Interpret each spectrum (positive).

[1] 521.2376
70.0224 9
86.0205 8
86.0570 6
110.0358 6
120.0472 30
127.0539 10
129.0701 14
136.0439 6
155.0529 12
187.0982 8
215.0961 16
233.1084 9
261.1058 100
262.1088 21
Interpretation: Small ions: 127.0539 C10H7+. RT 2.4 min.

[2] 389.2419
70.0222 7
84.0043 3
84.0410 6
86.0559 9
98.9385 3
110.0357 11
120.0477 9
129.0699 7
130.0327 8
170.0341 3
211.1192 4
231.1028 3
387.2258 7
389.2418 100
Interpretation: Not annotated. RT 3.5 min.

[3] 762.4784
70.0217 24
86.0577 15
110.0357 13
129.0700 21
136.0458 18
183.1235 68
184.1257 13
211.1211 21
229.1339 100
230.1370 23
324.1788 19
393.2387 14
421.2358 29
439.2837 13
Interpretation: No annotation. RT 3.8 min.

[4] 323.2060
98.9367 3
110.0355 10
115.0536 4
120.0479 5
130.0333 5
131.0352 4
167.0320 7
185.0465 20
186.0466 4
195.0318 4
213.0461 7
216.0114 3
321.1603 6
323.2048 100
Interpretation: Small ions: 115.0536 C9H7+. RT 4.1 min.

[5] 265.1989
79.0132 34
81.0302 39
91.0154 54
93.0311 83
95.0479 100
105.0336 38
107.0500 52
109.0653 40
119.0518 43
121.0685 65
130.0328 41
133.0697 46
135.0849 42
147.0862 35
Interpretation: No annotation. RT 4.1 min.

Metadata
Source: Paenibacillus
Mass spectrometer: impact HD
Study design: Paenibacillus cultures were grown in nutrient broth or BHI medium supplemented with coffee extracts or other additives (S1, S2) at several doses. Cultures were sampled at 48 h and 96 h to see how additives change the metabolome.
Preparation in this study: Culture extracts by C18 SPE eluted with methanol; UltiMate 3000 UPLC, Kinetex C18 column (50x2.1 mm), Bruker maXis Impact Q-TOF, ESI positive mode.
Medium: Nutrient Broth
Material: bacterial culture extract
Time: 96 h
Dataset: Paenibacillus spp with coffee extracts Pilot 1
